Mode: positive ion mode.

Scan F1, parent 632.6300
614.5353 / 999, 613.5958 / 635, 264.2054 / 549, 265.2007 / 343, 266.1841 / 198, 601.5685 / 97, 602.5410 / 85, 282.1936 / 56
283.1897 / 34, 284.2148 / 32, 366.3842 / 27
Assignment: Composition C42H82NO2+; not identified further. This scan alone may not settle the call. Much of the strong signal is not assigned to this ion. It comes off at 1463 s.

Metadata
Organism or sample type: Homo sapiens
Instrument: LTQ Velos ETD
Material: blood plasma
Method: LC-MS/MS lipidomics, positive mode
Clinical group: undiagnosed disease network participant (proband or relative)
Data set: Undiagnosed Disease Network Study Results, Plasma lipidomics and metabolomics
